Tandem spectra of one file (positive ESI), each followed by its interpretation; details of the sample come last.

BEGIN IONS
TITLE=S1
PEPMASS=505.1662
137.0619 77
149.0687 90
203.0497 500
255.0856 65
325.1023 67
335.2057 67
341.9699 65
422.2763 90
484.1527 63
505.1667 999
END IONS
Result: Tentative composition C23H30NaO11+. A better scan would help confirm this. Observed at 114 s.

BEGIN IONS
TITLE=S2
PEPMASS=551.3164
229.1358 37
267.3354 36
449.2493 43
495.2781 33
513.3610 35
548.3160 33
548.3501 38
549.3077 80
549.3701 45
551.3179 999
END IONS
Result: No confident match or formula. Observed at 449 s.

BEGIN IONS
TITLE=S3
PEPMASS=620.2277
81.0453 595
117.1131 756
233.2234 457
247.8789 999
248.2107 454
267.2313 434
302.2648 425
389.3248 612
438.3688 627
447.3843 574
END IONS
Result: Low-mass fragments fit 117.1131 C4H13N4+, 81.0453 C4H5N2+. Observed at 573 s.

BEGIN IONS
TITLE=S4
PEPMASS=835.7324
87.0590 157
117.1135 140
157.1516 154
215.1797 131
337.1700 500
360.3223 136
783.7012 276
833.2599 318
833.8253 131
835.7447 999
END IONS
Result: Low-mass fragments fit 117.1135 C4H13N4+. Observed at 576 s.

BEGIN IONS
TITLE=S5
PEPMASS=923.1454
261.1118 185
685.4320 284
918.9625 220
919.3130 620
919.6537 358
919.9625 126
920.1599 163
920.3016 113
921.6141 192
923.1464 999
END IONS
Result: Unknown. Observed at 619 s.

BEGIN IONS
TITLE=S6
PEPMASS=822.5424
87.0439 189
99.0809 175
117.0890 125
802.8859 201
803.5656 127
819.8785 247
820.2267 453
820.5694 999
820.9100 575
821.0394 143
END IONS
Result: Low-mass fragments fit 99.0809 C6H11O+, 87.0439 C4H7O2+. Observed at 641 s.

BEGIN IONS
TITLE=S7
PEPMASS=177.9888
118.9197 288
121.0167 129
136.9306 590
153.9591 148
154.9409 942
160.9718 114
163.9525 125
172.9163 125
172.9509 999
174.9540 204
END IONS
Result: Reads as inorganic or metal-containing ion. (p = 0.65). Observed at 674 s.

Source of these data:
Species: Homo sapiens
Instrument: maXis
Preparation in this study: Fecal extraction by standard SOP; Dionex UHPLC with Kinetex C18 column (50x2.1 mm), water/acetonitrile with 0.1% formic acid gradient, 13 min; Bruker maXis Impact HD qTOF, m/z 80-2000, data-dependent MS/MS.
Material: feces
Dataset: Danone fermentation study
Tags: fecal, fermentation, fermented foods
